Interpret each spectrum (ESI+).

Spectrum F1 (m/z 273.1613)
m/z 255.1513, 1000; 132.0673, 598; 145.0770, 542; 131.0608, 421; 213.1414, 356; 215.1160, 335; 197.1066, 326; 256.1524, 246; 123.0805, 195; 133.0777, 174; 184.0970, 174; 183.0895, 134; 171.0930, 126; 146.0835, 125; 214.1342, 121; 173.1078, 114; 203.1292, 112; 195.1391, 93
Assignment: Precursor loses H2O to 255.1513, C2H4O2 to 213.1414. Formula candidates: C13H25N2O2S+ (score 0.54, explains 64%); C16H21N2O2+ (score 0.20, explains 81%). Top candidate: [M+H]+ of C13H24N2O2S. Under C13H25N2O2S+: fragment formulas: 255.1513 C13H23N2OS+, 213.1414 C11H21N2S+, 195.1391 C12H19O2+, 173.1078 C11H13N2+, 145.0770 C9H9N2+, 131.0608 C8H7N2+, 123.0805 C8H11O+. Elutes at 160 s.

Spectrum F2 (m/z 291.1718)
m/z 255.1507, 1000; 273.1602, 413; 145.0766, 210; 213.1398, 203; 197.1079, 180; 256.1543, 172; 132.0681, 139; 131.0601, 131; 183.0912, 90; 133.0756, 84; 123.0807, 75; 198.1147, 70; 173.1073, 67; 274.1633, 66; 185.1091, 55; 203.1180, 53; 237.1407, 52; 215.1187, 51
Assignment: Likely formula C16H22N2O3 ([M+H]+, ion C16H23N2O3+). (p = 0.86). Elutes at 160 s.
Peak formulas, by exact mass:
  123.0807: C8H11O+ (loss of C8H12N2O2)
  131.0601: C8H7N2+ (loss of C8H16O3)
  133.0756: C8H9N2+ (loss of C8H14O3)
  145.0766: C9H9N2+ (loss of C7H14O3)
  173.1073: C11H13N2+ (loss of C5H10O3)
  185.1091: C12H13N2+ (loss of C4H10O3)
  197.1079: C13H13N2+ (loss of C3H10O3)
  203.1180: C12H15N2O+ (loss of C4H8O2)
  213.1398: C14H17N2+ (loss of C2H6O3)
  215.1187: C13H15N2O+ (loss of C3H8O2)
  237.1407: C16H17N2+ (loss of 3 H2O)
  255.1507: C16H19N2O+ (loss of 2 H2O)
  273.1602: C16H21N2O2+ (loss of H2O)

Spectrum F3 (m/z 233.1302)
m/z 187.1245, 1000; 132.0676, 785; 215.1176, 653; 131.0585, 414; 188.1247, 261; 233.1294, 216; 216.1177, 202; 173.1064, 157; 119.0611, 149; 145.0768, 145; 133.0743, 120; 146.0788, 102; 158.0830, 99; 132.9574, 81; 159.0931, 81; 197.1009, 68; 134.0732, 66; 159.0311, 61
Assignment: [M+H]+ of C13H16N2O2; a weak lead is Pirmagrel, O=C(O)CCCCCc1cccc2cncn12 or something close to it. (p = 0.56). Elutes at 166 s.
Peak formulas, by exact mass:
  119.0611: C7H7N2+ (loss of C6H10O2)
  131.0585: C8H7N2+ (loss of C5H10O2)
  133.0743: C8H9N2+ (loss of C5H8O2)
  145.0768: C9H9N2+ (loss of C4H8O2)
  159.0931: C10H11N2+ (loss of C3H6O2)
  173.1064: C11H13N2+ (loss of C2H4O2)
  187.1245: C12H15N2+ (loss of CH2O2)
  215.1176: C13H15N2O+ (loss of H2O)
  233.1294: C13H17N2O2+ precursor
Possible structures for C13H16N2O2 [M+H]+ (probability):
  Pirmagrel, O=C(O)CCCCCc1cccc2cncn12 (0.31)
  other (0.69)

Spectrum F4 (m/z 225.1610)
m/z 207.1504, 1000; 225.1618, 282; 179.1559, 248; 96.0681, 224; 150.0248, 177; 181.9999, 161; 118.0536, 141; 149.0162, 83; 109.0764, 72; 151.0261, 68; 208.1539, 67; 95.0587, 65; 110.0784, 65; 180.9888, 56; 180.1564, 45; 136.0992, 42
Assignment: Likely formula C12H20N2O2 ([M+H]+, ion C12H21N2O2+). This scan alone may not settle the call. (p = 0.88). Elutes at 172 s.
Peak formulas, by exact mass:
  95.0587: C5H7N2+ (loss of C7H14O2)
  109.0764: C6H9N2+ (loss of C6H12O2)
  179.1559: C11H19N2+ (loss of CH2O2)
  207.1504: C12H19N2O+ (loss of H2O)
  225.1618: C12H21N2O2+ precursor
Possible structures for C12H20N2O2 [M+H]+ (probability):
  8-(1-methylimidazol-2-yl)octanoic acid, Cn1ccnc1CCCCCCCC(=O)O (0.13)
  other (0.87)

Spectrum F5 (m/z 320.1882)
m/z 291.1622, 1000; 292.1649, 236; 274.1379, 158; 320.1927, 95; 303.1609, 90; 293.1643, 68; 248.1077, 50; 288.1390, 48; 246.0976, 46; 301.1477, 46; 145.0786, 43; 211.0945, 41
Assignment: Not annotated. Elutes at 176 s.

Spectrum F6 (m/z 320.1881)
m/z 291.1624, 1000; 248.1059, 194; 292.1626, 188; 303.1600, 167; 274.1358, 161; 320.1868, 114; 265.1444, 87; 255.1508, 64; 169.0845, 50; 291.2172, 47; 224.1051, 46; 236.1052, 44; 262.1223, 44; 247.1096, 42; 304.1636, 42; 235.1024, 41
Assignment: Formula candidates: C18H27ClN3+ (score 0.45, explains 78%); C15H30NO4S+ (score 0.27, explains 64%). Elutes at 177 s.

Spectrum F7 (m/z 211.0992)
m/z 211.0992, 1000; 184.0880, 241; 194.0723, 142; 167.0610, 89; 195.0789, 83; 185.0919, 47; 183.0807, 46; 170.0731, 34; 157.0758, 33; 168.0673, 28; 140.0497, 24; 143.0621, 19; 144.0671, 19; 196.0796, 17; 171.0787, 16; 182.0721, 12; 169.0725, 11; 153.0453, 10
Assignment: [M+H]+ of C12H10N4; a weak lead is 2,3-Phenazinediamine, Nc1cc2nc3ccccc3nc2cc1N or something close to it. Class: Diazanaphthalenes. (p = 0.57). Elutes at 182 s.
Peak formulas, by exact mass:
  140.0497: C10H6N+ (loss of C2H5N3)
  143.0621: C9H7N2+ (loss of C3H4N2)
  157.0758: C10H9N2+ (loss of C2H2N2)
  167.0610: C11H7N2+ (loss of CH4N2)
  170.0731: C10H8N3+ (loss of C2H3N)
  182.0721: C11H8N3+ (loss of CH3N)
  184.0880: C11H10N3+ (loss of HCN)
  194.0723: C12H8N3+ (loss of NH3)
  211.0992: C12H11N4+ precursor
Possible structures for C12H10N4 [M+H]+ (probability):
  2,3-Phenazinediamine, Nc1cc2nc3ccccc3nc2cc1N (0.48)
  phenazine-2,8-diamine, Nc1ccc2nc3ccc(N)cc3nc2c1 (0.05)
  phenazine-2,7-diamine, Nc1ccc2nc3cc(N)ccc3nc2c1 (0.05)
  phenazine-1,3-diamine, Nc1cc(N)c2nc3ccccc3nc2c1 (0.03)
  other (0.39)

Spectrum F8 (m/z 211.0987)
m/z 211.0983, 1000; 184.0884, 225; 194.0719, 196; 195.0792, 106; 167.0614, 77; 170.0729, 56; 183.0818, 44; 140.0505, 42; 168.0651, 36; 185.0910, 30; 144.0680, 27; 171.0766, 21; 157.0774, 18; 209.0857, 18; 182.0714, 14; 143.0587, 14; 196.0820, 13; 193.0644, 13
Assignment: [M+H]+ of C12H10N4; a weak lead is 2,3-Phenazinediamine, Nc1cc2nc3ccccc3nc2cc1N or something close to it. Class: Diazanaphthalenes. (p = 0.57). Elutes at 183 s.
Peak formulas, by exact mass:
  140.0505: C10H6N+ (loss of C2H5N3)
  143.0587: C9H7N2+ (loss of C3H4N2)
  157.0774: C10H9N2+ (loss of C2H2N2)
  167.0614: C11H7N2+ (loss of CH4N2)
  170.0729: C10H8N3+ (loss of C2H3N)
  182.0714: C11H8N3+ (loss of CH3N)
  184.0884: C11H10N3+ (loss of HCN)
  194.0719: C12H8N3+ (loss of NH3)
  211.0983: C12H11N4+ precursor
Possible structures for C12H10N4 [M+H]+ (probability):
  2,3-Phenazinediamine, Nc1cc2nc3ccccc3nc2cc1N (0.47)
  phenazine-2,8-diamine, Nc1ccc2nc3ccc(N)cc3nc2c1 (0.05)
  phenazine-2,7-diamine, Nc1ccc2nc3cc(N)ccc3nc2c1 (0.05)
  phenazine-1,3-diamine, Nc1cc(N)c2nc3ccccc3nc2c1 (0.03)
  other (0.40)

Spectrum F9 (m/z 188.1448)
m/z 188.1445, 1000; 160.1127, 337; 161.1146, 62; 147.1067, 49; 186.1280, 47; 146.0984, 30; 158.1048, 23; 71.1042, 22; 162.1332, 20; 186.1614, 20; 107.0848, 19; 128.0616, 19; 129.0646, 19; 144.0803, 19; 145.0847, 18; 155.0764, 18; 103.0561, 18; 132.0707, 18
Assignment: Likely formula C13H17N ([M+H]+, ion C13H18N+). This scan alone may not settle the call. (p = 0.76). Elutes at 183 s.
Peak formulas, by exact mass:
  103.0561: C8H7+ (loss of C5H11N)
  107.0848: C8H11+ (loss of C5H7N)
  144.0803: C10H10N+ (loss of C3H8)
  160.1127: C11H14N+ (loss of C2H4)
  188.1445: C13H18N+ precursor
Possible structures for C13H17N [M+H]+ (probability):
  1,2,3,4,5,6,7,8-octahydroacridine, c1c2c(nc3c1CCCC3)CCCC2 (0.12)
  other (0.88)

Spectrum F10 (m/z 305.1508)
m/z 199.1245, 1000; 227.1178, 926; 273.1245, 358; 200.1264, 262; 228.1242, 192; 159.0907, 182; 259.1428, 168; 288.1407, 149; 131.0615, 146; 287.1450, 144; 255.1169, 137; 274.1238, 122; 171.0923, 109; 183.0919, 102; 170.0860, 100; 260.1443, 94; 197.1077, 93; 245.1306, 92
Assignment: Likely formula C16H20N2O4 ([M+H]+, ion C16H21N2O4+). (p = 0.76). Elutes at 190 s.
Peak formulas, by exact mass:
  131.0615: C8H7N2+ (loss of C8H14O4)
  159.0907: C10H11N2+ (loss of C6H10O4)
  171.0923: C11H11N2+ (loss of C5H10O4)
  183.0919: C12H11N2+ (loss of C4H10O4)
  197.1077: C13H13N2+ (loss of C3H8O4)
  199.1245: C13H15N2+ (loss of C3H6O4)
  227.1178: C14H15N2O+ (loss of C2H6O3)
  228.1242: C11H18NO4+ (loss of C5H3N)
  245.1306: C14H17N2O2+ (loss of C2H4O2)
  259.1428: C15H19N2O2+ (loss of CH2O2)
  273.1245: C15H17N2O3+ (loss of CH4O)

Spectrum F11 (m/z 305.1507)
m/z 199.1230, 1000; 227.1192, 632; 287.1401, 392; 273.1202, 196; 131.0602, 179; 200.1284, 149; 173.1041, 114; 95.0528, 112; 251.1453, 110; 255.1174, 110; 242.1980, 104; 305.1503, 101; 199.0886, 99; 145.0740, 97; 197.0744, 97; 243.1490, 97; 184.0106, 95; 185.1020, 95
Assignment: Likely formula C16H20N2O4 ([M+H]+, ion C16H21N2O4+). This scan alone may not settle the call. (p = 0.73). Elutes at 191 s.
Peak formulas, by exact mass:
  131.0602: C8H7N2+ (loss of C8H14O4)
  199.0886: C12H11N2O+ (loss of C4H10O3)
  199.1230: C13H15N2+ (loss of C3H6O4)
  227.1192: C14H15N2O+ (loss of C2H6O3)
  243.1490: C15H19N2O+ (loss of CH2O3)
  273.1202: C15H17N2O3+ (loss of CH4O)
  287.1401: C16H19N2O3+ (loss of H2O)
  305.1503: C16H21N2O4+ precursor

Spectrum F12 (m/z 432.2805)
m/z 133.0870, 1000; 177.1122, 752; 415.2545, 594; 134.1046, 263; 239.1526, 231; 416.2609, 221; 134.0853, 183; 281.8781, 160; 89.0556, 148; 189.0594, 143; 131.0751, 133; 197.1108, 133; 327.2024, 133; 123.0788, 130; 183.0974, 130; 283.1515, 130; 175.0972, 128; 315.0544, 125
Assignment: Composition C18H42NO10+; not identified further. This scan alone may not settle the call. Elutes at 193 s.

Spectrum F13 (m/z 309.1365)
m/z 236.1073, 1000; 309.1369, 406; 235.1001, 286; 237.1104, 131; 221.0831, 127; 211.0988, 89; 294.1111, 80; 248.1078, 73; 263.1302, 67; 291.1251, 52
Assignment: Likely nickel adduct ion: NiC16H27O2+. (p = 0.63). Elutes at 195 s.

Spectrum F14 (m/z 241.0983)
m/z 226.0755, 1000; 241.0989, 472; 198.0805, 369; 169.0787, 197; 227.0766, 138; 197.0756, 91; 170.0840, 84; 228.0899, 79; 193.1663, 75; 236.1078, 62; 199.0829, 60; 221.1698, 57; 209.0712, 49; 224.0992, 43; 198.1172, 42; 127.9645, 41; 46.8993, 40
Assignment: Likely formula C14H12N2O2 ([M+H]+, ion C14H13N2O2+). This scan alone may not settle the call. (p = 0.77). Elutes at 195 s.
Peak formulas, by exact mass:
  209.0712: C13H9N2O+ (loss of CH4O)
  241.0989: C14H13N2O2+ precursor

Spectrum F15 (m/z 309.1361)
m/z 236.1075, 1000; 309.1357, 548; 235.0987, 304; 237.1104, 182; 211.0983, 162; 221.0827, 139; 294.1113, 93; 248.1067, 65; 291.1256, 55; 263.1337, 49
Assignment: Likely nickel adduct ion: NiC16H27O2+. (p = 0.63). Elutes at 196 s.

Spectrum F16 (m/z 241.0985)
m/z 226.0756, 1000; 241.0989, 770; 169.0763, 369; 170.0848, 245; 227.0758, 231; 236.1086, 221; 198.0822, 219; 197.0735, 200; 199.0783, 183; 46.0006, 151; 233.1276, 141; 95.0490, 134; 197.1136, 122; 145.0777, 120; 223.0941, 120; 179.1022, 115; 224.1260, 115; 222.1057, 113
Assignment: Tentative composition C14H13N2O2+. This scan alone may not settle the call. Elutes at 197 s.

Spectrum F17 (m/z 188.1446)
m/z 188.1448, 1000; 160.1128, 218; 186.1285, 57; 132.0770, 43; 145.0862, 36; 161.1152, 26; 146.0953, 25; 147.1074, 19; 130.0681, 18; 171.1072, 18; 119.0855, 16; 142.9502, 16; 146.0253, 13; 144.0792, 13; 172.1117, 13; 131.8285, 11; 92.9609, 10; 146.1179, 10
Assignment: Likely formula C13H17N ([M+H]+, ion C13H18N+). This scan alone may not settle the call. (p = 0.76). Elutes at 197 s.
Peak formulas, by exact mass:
  119.0855: C9H11+ (loss of C4H7N)
  144.0792: C10H10N+ (loss of C3H8)
  146.0953: C10H12N+ (loss of C3H6)
  160.1128: C11H14N+ (loss of C2H4)
  172.1117: C12H14N+ (loss of CH4)
  188.1448: C13H18N+ precursor
Possible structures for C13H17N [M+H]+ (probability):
  1,2,3,4,5,6,7,8-octahydroacridine, c1c2c(nc3c1CCCC3)CCCC2 (0.16)
  7-methyl-1-azatricyclo[7.3.1.05,13]trideca-5,7,9(13)-triene, Cc1cc2c3c(c1)CCCN3CCC2 (0.04)
  1,2,3,4,7,8,9,10-octahydrophenanthridine, c1nc2c(c3c1CCCC3)CCCC2 (0.03)
  other (0.77)

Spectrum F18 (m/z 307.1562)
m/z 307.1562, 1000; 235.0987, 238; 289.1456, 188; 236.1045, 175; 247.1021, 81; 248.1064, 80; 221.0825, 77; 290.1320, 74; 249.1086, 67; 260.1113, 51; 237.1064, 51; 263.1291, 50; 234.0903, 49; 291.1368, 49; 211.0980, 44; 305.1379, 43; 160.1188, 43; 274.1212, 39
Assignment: Precursor loses NH3 to 290.1320, H2O to 289.1456. Formula candidates: C18H19N4O+ (score 0.09, explains 75%). Elutes at 202 s.

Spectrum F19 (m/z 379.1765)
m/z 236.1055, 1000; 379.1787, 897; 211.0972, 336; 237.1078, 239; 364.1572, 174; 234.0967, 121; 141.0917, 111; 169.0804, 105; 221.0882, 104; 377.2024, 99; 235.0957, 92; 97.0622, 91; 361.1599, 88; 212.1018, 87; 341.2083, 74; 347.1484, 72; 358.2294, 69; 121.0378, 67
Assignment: Formula candidates: C18H27N4O3S+ (score 0.17, explains 77%). Elutes at 205 s.

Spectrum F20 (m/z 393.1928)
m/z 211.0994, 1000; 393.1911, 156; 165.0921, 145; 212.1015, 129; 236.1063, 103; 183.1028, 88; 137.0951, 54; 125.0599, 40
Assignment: Tentative composition C21H29O7+. This scan alone may not settle the call. Some main peaks are unassigned, so the spectrum may be mixed. Elutes at 210 s.

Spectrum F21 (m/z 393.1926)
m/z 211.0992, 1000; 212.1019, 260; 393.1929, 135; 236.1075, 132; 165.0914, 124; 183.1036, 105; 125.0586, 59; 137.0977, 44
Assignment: Tentative composition C21H29O7+. This scan alone may not settle the call. Some main peaks are unassigned, so the spectrum may be mixed. Elutes at 211 s.

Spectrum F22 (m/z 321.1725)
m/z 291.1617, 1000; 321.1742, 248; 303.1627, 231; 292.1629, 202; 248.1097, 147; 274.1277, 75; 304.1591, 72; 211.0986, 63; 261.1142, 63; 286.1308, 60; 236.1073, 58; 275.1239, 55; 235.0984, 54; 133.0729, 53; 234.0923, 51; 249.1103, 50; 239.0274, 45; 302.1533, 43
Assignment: Precursor loses H2O to 303.1627, CH2O to 291.1617. Formula candidates: C15H29O5S+ (score 0.14, explains 61%); C16H25N4OS+ (score 0.09, explains 66%). Elutes at 213 s.

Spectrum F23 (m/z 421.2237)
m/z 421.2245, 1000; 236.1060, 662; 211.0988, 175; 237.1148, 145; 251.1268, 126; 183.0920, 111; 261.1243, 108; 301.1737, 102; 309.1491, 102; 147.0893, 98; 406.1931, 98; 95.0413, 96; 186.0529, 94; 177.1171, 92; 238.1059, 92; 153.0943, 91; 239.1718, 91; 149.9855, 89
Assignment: Unassigned. Elutes at 216 s.

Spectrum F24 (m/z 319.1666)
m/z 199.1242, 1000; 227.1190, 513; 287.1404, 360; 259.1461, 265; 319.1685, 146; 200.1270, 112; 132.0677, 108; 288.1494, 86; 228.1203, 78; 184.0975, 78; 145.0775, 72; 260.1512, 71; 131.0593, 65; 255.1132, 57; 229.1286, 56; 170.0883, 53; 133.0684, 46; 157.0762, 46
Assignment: Precursor loses CH4O to 287.1404, C2H4O2 to 259.1461. Formula candidates: C14H27N2O4S+ (score 0.16, explains 96%). Elutes at 217 s.

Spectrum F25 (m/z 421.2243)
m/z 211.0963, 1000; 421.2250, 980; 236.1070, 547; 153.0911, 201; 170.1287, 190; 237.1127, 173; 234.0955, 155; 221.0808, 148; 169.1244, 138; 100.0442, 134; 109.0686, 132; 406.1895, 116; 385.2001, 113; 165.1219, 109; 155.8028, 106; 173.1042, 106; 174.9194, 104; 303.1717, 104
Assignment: Fragments with one fitting formula: 165.1219 C6H17N2O3+. Elutes at 219 s.

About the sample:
MS platform: impact
Sample metadata: material: sea surface water; extract: carbon solid-phase filter; method: injection 20 uL
Data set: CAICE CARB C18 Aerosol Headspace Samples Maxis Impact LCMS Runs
